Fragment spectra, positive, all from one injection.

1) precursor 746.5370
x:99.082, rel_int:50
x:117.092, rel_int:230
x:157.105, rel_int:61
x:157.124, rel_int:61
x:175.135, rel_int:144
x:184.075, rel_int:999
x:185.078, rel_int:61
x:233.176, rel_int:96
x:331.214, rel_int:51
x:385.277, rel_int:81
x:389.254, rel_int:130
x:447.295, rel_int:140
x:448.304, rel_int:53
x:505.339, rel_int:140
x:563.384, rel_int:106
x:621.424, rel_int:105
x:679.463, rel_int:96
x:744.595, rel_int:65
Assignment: Low-mass fragments fit 157.124 C9H17O2+, 99.082 C6H11O+. Elutes at 566 s.

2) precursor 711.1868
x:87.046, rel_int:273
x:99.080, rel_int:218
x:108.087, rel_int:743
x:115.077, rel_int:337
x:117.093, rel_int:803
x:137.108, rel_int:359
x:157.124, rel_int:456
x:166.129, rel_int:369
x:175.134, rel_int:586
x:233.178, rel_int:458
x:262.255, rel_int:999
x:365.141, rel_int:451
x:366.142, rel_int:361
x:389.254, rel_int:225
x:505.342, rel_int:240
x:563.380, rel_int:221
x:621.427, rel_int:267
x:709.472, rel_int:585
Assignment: Low-mass fragments fit 117.093 C6H13O2+, 87.046 C4H7O2+. Elutes at 570 s.

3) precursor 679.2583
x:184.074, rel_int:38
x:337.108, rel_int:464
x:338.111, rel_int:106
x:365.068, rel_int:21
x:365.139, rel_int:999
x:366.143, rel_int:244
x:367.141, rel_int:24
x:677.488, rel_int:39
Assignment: Ranked ion formulas (unconfirmed): C33H43O15+ 0.35; C31H44NaO15+ 0.10. Elutes at 572 s.

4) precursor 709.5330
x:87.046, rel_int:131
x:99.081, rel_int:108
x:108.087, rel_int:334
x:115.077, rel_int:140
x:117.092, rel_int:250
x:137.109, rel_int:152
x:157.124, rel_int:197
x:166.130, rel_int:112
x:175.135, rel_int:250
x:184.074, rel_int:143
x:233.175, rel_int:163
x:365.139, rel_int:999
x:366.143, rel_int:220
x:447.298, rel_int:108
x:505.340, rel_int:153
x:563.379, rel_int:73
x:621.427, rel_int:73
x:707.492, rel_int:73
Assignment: Low-mass fragments fit 137.109 C8H13N2+, 115.077 C6H11O2+, 87.046 C4H7O2+. Elutes at 576 s.

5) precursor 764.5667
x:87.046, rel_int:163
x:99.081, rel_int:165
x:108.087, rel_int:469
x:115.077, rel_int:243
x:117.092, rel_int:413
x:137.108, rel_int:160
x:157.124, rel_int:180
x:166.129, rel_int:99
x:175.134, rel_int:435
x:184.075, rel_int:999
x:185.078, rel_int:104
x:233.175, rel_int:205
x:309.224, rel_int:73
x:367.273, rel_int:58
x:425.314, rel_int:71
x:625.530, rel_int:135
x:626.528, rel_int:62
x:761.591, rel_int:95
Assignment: Ion formula probably C44H79NO7P+. Confidence 0.67. Elutes at 580 s.
Peaks:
- m/z 87.046 C4H7O2+
- m/z 99.081 C6H11O+
- m/z 115.077 C6H11O2+
- m/z 117.092 C6H13O2+
- m/z 175.134 C9H19O3+
- m/z 233.175 C12H25O4+
- m/z 425.314 C25H46O3P+
- m/z 625.530 C38H74O4P+ (loss of C6H5NO3)

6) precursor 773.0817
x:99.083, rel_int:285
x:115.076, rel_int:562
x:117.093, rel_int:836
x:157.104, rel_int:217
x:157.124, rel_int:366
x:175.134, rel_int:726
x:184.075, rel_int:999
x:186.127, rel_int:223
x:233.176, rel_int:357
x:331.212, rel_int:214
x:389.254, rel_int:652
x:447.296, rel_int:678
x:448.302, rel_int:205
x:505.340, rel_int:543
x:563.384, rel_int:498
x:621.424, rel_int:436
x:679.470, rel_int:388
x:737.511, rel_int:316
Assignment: Low-mass fragments fit 117.093 C6H13O2+. Elutes at 580 s.

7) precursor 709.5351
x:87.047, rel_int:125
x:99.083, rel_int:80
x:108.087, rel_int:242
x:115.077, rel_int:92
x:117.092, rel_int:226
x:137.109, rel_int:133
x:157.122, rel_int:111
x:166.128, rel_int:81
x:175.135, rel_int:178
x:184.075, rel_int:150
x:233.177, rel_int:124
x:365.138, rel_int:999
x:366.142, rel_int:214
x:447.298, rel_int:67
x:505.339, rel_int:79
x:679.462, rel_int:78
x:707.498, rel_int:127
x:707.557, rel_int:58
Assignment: Low-mass fragments fit 137.109 C8H13N2+, 115.077 C6H11O2+. Elutes at 585 s.

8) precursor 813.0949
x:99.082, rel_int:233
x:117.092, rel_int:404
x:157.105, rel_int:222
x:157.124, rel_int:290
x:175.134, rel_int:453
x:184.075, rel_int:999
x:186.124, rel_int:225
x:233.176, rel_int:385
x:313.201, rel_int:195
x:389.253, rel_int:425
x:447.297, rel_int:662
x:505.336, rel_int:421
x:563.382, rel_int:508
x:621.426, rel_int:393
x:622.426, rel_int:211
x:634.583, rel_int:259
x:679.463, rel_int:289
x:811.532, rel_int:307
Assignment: Low-mass fragments fit 99.082 C6H11O+. Elutes at 588 s.

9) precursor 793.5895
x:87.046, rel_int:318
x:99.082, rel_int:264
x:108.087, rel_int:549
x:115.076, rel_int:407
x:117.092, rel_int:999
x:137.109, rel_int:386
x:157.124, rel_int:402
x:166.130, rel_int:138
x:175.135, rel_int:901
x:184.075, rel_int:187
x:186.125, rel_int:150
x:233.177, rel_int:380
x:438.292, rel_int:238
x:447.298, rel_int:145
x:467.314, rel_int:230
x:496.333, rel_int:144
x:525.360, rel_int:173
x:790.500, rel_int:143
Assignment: Low-mass fragments fit 157.124 C9H17O2+, 137.109 C8H13N2+, 99.082 C6H11O+. Elutes at 590 s.

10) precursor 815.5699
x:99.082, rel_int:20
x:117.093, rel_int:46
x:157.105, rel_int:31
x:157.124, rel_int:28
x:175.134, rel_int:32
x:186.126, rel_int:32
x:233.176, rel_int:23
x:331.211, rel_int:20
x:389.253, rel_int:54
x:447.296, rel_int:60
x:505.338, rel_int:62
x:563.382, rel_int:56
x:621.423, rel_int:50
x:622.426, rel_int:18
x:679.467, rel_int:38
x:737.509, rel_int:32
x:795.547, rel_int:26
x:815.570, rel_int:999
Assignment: Low-mass fragments fit 157.124 C9H17O2+, 117.093 C6H13O2+. Elutes at 593 s.

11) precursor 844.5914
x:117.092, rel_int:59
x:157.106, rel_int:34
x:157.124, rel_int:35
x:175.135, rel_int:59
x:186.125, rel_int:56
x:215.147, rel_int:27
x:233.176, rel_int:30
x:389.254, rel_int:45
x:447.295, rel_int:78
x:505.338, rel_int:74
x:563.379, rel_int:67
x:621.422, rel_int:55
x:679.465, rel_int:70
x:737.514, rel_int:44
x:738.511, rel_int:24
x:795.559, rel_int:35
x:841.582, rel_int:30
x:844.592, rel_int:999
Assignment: Low-mass fragments fit 157.124 C9H17O2+. Elutes at 601 s.

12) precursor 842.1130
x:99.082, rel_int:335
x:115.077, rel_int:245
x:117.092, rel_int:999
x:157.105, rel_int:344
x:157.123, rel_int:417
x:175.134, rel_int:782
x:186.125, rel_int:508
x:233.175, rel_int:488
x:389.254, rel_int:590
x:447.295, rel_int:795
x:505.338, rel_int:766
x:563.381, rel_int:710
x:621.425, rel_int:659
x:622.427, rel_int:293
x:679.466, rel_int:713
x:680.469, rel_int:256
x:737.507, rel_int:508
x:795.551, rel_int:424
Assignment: Low-mass fragments fit 115.077 C6H11O2+. Elutes at 604 s.

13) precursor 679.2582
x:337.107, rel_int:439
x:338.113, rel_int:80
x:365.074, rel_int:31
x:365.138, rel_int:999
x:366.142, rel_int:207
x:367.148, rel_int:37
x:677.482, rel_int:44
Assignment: Ranked ion formulas (unconfirmed): C33H43O15+ 0.38; C31H44NaO15+ 0.12. Elutes at 604 s.

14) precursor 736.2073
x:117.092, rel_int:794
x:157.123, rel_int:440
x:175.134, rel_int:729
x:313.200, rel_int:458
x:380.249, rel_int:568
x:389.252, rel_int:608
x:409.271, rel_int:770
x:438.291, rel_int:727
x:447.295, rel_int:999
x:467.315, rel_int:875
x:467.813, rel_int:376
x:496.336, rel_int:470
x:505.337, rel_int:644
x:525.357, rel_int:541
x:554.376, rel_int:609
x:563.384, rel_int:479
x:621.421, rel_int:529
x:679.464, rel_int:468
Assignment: No confident match or formula. Elutes at 608 s.

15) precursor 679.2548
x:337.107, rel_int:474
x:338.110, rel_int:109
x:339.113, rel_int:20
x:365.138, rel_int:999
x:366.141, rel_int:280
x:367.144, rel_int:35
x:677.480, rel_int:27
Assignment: Ranked ion formulas (unconfirmed): C40H39O10+ 0.23. Elutes at 611 s.

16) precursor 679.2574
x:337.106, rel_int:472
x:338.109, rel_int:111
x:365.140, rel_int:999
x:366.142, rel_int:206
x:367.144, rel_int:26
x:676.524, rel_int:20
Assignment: Ranked ion formulas (unconfirmed): C33H43O15+ 0.32. Elutes at 616 s.

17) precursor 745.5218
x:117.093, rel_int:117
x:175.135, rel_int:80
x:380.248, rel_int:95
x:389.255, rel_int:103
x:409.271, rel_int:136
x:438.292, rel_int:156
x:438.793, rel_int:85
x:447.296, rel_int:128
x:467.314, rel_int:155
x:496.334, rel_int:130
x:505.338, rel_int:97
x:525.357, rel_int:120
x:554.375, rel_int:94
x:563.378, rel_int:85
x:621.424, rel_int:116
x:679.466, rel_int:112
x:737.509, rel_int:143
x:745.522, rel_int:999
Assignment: Low-mass fragments fit 117.093 C6H13O2+. Elutes at 617 s.

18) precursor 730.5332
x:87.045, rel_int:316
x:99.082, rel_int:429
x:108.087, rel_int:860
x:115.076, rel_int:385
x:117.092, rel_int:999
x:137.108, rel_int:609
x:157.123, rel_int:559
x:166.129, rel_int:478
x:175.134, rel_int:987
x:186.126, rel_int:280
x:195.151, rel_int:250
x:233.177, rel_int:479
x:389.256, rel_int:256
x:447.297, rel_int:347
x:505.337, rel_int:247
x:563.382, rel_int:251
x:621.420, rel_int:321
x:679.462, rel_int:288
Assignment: Low-mass fragments fit 137.108 C8H13N2+, 99.082 C6H11O+, 87.045 C4H7O2+. Elutes at 617 s.

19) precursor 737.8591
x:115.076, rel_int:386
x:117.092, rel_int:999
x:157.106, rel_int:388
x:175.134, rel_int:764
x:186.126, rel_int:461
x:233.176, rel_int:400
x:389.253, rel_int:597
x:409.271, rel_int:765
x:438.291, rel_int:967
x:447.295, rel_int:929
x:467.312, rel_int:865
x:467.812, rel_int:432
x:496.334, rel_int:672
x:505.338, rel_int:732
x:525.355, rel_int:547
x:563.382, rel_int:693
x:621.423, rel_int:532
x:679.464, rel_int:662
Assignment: No annotation. Elutes at 619 s.

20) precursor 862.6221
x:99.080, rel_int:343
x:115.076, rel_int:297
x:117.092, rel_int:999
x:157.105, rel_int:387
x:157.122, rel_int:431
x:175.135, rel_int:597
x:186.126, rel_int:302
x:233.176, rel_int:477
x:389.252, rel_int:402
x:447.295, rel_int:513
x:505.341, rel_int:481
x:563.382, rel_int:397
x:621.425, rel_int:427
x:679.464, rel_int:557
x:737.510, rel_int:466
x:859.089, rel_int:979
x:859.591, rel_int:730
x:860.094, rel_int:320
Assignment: Unknown. Elutes at 620 s.

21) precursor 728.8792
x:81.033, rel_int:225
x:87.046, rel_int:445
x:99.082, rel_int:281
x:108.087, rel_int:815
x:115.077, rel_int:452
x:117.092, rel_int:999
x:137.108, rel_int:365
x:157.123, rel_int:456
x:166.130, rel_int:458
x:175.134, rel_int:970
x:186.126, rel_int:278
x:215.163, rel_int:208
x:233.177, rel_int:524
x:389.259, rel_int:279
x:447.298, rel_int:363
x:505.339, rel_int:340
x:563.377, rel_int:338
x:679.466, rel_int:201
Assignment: Low-mass fragments fit 137.108 C8H13N2+, 87.046 C4H7O2+. Elutes at 621 s.

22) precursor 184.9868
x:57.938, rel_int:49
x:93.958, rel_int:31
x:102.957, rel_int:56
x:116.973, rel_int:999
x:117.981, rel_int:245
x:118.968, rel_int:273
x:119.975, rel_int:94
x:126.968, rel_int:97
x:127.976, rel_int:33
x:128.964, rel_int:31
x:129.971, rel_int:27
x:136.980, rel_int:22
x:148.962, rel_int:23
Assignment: Likely inorganic or metal-containing ion. Confidence 0.80. Elutes at 632 s.

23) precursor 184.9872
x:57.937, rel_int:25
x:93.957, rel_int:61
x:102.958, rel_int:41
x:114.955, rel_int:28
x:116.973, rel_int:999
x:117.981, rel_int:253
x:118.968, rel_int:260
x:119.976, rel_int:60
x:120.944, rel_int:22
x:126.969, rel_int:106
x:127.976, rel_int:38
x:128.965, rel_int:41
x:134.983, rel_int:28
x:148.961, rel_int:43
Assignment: Likely inorganic or metal-containing ion. Confidence 0.80. Elutes at 635 s.

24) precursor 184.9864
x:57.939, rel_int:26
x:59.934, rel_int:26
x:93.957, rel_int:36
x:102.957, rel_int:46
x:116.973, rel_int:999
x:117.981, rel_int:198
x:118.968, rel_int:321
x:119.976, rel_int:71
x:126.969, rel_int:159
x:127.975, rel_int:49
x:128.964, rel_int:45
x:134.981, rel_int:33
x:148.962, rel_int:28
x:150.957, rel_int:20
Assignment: Likely inorganic or metal-containing ion. Confidence 0.80. Elutes at 640 s.

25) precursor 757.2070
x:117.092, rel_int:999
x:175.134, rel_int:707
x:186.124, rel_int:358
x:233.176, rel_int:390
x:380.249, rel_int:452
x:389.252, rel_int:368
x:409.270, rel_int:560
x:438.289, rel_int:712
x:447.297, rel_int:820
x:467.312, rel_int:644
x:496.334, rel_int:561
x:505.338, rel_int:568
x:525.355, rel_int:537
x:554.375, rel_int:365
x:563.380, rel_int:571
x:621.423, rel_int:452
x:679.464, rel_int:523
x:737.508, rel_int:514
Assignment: Not annotated. Elutes at 649 s.

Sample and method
Species: Homo sapiens
Acquired on: maXis
Preparation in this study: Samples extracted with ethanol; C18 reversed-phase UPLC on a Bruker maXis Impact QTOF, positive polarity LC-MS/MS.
Clinical group: healthy late preterm infant
Material: oral cavity swab
Method: C18 RP-UPLC maXis Impact positive mode
MassIVE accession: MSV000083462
